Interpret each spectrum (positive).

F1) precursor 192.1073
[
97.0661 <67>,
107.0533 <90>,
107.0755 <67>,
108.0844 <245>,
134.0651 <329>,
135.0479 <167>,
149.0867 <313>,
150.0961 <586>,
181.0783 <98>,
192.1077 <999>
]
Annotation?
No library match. Candidate ion formulas, none certain: C8H18NO2S+ (score 0.20, explains 64%). Losses from the precursor: C2H2O to 150.0961. It comes off at 2.5 min.

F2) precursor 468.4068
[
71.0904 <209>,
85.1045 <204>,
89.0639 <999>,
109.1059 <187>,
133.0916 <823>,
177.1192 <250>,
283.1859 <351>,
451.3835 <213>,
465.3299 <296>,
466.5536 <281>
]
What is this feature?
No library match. No confident formula. Losses from the precursor: NH3 to 451.3835. It comes off at 7.2 min.

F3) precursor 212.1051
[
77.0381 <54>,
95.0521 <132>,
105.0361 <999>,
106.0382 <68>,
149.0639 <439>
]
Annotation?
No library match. Candidate ion formulas, none certain: C6H18N3O3S+ (score 0.09, explains 78%). It comes off at 2.1 min.

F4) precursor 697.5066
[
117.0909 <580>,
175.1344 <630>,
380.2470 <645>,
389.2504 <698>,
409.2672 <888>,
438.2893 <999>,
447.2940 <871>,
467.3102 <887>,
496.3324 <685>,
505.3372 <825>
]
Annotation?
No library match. No confident formula. It comes off at 12.0 min.

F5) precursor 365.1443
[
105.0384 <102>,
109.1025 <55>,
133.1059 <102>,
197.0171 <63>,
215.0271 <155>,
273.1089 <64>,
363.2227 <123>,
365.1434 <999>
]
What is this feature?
Tentative composition C17H26NaO5S+. This ion alone may not settle the call. It comes off at 5.4 min.

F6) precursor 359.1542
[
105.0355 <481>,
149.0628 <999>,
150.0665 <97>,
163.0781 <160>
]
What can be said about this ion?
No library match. Candidate ion formulas, none certain: C18H23N4O2S+ (score 0.43, explains 92%). It comes off at 6.1 min.

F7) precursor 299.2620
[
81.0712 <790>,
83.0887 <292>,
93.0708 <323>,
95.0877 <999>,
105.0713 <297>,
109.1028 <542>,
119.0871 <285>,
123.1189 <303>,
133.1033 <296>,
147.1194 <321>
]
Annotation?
Ion C18H35O3+, likely [M+H]+ of C18H34O3; structure open. A better scan would help confirm this. (p = 0.77). It comes off at 6.2 min.
Possible structures for C18H34O3 [M+H]+ (probability): 9-Oxooctadecanoic acid, CCCCCCCCCC(=O)CCCCCCCC(=O)O: 41% | 10-Oxooctadecanoic acid, CCCCCCCCC(=O)CCCCCCCCC(=O)O: 5% | FA 18:1+1O, CCCCCCCCC1OC1CCCCCCCC(=O)O: 4% | other: 50%
Assigned peaks: m/z 123.1189 C9H15+ | m/z 119.0871 C9H11+ | m/z 109.1028 C8H13+ | m/z 105.0713 C8H9+ | m/z 93.0708 C7H9+ | m/z 81.0712 C6H9+

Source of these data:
Sample origin: Homo sapiens
Instrument: maXis
Preparation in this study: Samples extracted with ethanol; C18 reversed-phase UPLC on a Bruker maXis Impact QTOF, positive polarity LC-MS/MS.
Run details: method: C18 RP-UPLC maXis Impact positive mode; clinical group: healthy late preterm infant; material: oral cavity swab
MassIVE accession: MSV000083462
